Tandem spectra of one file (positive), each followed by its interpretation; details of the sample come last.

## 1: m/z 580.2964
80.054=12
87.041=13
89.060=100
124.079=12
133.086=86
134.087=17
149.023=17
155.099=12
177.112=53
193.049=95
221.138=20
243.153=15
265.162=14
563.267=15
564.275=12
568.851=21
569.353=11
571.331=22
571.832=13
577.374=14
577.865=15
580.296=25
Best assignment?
Best ion formula, uncertain: C26H46NO13+. (p = 0.67). tR 3.8 min.
Peaks:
  580.296 = C26H46NO13+ precursor
  564.275 = C26H44O13+•
  563.267 = C26H43O13+ (loss of NH3)
  221.138 = C10H21O5+
  193.049 = C10H9O4+
  177.112 = C8H17O4+
  149.023 = C8H5O3+
  133.086 = C6H13O3+
  89.060 = C4H9O2+
Structure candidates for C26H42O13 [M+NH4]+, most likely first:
  0.17 O=C(O)c1ccccc1C(=O)OCCOCCOCCOCCOCCOCCOCCOCCOCCO (in silico)
  0.83 something else

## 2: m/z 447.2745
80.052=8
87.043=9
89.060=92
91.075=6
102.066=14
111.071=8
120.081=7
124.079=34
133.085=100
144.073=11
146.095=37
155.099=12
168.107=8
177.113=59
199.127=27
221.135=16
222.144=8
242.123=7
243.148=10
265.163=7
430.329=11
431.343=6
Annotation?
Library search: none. No confident formula. Fragments with one fitting formula: 120.081 C8H10N+, 102.066 C3H8N3O+, 91.075 C4H11O2+, 89.060 C4H9O2+, 87.043 C4H7O2+. Commonly read as 89.060 (polyethylene glycol unit), though other structures fit. tR 3.9 min.

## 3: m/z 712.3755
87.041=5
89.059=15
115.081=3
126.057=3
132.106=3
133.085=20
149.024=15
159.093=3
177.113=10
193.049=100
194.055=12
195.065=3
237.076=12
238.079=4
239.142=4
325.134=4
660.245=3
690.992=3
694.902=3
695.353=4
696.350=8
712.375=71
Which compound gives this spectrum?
Best ion formula, uncertain: C32H58NO16+. This scan alone may not settle the call. (p = 0.72). tR 3.9 min.
Peaks:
  712.375 = C32H58NO16+ precursor
  193.049 = C10H9O4+
  133.085 = C6H13O3+
  89.059 = C4H9O2+

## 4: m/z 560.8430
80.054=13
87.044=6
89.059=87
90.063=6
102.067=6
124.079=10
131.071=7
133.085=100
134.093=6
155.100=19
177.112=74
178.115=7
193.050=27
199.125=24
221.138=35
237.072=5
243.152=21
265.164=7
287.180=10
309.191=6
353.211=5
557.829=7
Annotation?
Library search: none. No confident formula. Fragments with one fitting formula: 133.085 C6H13O3+, 89.059 C4H9O2+, 87.044 C4H7O2+. Commonly read as 133.085 (polyethylene glycol unit), 89.059 (polyethylene glycol unit), though other structures fit. tR 3.7 min.

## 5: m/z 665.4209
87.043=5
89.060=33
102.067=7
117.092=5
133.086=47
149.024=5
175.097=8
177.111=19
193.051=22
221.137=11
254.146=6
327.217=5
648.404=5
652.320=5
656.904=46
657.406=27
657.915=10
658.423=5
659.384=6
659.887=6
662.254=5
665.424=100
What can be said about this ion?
Best ion formula, uncertain: C32H66KO11+. This scan alone may not settle the call. tR 3.9 min.

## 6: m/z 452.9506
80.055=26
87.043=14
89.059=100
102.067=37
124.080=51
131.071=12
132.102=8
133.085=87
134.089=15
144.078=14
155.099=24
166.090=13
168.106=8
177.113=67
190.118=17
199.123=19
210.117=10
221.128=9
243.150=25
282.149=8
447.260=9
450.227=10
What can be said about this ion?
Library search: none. No confident formula. Fragments with one fitting formula: 132.102 C6H14NO2+, 89.059 C4H9O2+. Commonly read as 89.059 (polyethylene glycol unit), though other structures fit. tR 3.9 min.

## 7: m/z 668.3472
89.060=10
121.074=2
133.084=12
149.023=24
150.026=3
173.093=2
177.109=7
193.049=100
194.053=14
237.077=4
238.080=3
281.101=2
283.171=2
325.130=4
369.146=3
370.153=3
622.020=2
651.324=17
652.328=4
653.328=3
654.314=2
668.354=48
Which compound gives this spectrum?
Likely formula C30H50O15 ([M+NH4]+, ion C30H54NO15+). This scan alone may not settle the call. (p = 0.90). tR 3.8 min.
Peaks:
  668.354 = C30H54NO15+ precursor
  193.049 = C10H9O4+
  149.023 = C8H5O3+
  89.060 = C4H9O2+

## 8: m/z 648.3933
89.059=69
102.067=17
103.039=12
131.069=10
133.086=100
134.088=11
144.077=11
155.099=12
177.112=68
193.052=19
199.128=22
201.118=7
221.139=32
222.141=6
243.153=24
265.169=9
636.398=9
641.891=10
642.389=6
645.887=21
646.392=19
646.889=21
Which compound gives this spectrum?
Best ion formula, uncertain: C32H58NO12+. This scan alone may not settle the call. (p = 0.80). tR 3.9 min.
Peaks:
  193.052 = C13H7NO+•
  177.112 = C8H17O4+
  133.086 = C6H13O3+
  103.039 = C4H7O3+
  89.059 = C4H9O2+

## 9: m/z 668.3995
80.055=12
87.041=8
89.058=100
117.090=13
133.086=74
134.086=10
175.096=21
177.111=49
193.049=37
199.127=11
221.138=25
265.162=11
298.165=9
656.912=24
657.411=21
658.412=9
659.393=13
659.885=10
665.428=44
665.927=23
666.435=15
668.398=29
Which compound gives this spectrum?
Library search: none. No confident formula. Fragments with one fitting formula: 133.086 C6H13O3+. Commonly read as 133.086 (polyethylene glycol unit), though other structures fit. tR 3.9 min.

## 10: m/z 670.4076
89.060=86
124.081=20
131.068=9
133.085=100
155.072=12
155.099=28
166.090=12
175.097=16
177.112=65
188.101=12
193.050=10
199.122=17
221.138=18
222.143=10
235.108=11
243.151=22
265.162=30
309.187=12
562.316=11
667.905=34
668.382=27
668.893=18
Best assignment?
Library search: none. No confident formula. Fragments with one fitting formula: 133.085 C6H13O3+, 89.060 C4H9O2+. Commonly read as 133.085 (polyethylene glycol unit), 89.060 (polyethylene glycol unit), though other structures fit. tR 3.9 min.

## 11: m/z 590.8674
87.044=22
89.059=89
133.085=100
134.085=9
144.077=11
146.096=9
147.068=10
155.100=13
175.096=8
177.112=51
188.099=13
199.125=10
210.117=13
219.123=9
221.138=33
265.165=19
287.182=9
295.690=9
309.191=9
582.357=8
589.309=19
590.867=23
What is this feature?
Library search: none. No confident formula. Fragments with one fitting formula: 146.096 C10H12N+, 89.059 C4H9O2+, 87.044 C4H7O2+. Commonly read as 89.059 (polyethylene glycol unit), though other structures fit. tR 3.8 min.

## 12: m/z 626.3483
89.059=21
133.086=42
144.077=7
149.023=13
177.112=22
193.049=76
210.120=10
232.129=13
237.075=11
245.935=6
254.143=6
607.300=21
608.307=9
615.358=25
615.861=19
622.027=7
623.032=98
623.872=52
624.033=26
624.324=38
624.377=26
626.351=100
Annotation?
Best ion formula, uncertain: C30H53NNaO11+. Another ion of the same compound would help confirm this. tR 3.8 min.

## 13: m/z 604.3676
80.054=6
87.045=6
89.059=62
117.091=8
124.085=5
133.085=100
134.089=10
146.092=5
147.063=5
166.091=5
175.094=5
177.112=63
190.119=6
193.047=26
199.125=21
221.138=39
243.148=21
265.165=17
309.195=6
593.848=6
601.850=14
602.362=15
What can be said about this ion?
Best ion formula, uncertain: C30H54NO11+. This scan alone may not settle the call. (p = 0.84). tR 3.8 min.
Peaks:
  265.165 = C15H23NO3+•
  221.138 = C10H21O5+
  177.112 = C8H17O4+
  133.085 = C6H13O3+
  117.091 = C6H13O2+
  89.059 = C4H9O2+

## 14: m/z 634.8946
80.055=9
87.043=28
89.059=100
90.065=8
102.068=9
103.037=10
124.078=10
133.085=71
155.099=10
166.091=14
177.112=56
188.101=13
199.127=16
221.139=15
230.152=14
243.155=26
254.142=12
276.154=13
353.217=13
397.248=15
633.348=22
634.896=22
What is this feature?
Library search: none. No confident formula. Fragments with one fitting formula: 89.059 C4H9O2+. Commonly read as 89.059 (polyethylene glycol unit), though other structures fit. tR 3.8 min.

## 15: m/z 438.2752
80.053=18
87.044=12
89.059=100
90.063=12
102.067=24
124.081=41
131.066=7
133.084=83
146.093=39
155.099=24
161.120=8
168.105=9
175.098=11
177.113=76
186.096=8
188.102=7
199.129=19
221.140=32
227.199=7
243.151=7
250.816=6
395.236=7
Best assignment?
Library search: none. No confident formula. Fragments with one fitting formula: 89.059 C4H9O2+, 87.044 C4H7O2+. Commonly read as 89.059 (polyethylene glycol unit), though other structures fit. tR 3.9 min.

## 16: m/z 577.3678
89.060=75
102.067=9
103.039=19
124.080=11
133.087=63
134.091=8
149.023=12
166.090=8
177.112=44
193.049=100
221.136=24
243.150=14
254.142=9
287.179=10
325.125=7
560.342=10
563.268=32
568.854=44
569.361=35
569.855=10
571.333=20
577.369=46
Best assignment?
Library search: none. No confident formula. Fragments with one fitting formula: 103.039 C4H7O3+, 89.060 C4H9O2+. Commonly read as 89.060 (polyethylene glycol unit), though other structures fit. tR 3.8 min.

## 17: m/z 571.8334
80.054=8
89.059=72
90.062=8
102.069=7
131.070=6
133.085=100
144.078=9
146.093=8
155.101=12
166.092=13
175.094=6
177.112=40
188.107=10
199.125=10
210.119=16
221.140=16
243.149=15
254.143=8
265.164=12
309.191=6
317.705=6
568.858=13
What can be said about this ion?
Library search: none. No confident formula. Fragments with one fitting formula: 133.085 C6H13O3+, 131.070 C6H11O3+, 89.059 C4H9O2+. Commonly read as 133.085 (polyethylene glycol unit), 89.059 (polyethylene glycol unit), though other structures fit. tR 3.7 min.

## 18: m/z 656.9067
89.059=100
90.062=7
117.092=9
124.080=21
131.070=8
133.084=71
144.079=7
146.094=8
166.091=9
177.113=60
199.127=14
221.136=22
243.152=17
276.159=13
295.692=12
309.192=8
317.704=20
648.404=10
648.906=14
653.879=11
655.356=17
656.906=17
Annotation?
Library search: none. No confident formula. Fragments with one fitting formula: 131.070 C6H11O3+, 89.059 C4H9O2+. Commonly read as 89.059 (polyethylene glycol unit), though other structures fit. tR 3.9 min.

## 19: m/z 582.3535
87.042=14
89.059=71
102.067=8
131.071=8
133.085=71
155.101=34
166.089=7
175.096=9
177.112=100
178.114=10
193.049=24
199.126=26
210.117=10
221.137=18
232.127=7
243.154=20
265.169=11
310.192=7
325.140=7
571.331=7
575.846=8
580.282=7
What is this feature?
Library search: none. No confident formula. Fragments with one fitting formula: 133.085 C6H13O3+, 89.059 C4H9O2+. Commonly read as 133.085 (polyethylene glycol unit), 89.059 (polyethylene glycol unit), though other structures fit. tR 3.8 min.

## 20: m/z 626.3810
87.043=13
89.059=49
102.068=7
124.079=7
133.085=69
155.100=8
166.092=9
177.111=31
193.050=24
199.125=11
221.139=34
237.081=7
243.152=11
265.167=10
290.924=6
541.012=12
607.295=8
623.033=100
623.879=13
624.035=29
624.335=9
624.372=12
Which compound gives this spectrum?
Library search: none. No confident formula. Fragments with one fitting formula: 133.085 C6H13O3+, 89.059 C4H9O2+. Commonly read as 133.085 (polyethylene glycol unit), 89.059 (polyethylene glycol unit), though other structures fit. tR 3.8 min.

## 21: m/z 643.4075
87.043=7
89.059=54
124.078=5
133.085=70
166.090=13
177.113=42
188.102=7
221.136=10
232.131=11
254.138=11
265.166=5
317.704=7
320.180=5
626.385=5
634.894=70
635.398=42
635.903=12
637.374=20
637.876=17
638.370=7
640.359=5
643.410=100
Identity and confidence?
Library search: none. No confident formula. Fragments with one fitting formula: 133.085 C6H13O3+, 89.059 C4H9O2+. Commonly read as 133.085 (polyethylene glycol unit), 89.059 (polyethylene glycol unit), though other structures fit. tR 3.8 min.

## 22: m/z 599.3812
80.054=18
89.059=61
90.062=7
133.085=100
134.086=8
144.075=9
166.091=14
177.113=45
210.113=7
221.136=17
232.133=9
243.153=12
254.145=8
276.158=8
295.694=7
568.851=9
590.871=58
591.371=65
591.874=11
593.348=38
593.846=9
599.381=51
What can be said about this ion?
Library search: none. No confident formula. Fragments with one fitting formula: 133.085 C6H13O3+, 89.059 C4H9O2+. Commonly read as 133.085 (polyethylene glycol unit), 89.059 (polyethylene glycol unit), though other structures fit. tR 3.8 min.

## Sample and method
Sample origin: Homo sapiens
MS platform: maXis
Study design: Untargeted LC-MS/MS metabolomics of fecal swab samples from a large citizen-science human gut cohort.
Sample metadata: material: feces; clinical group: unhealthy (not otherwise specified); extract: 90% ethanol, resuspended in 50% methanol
Data set: AmericanGut3K dataset
MassIVE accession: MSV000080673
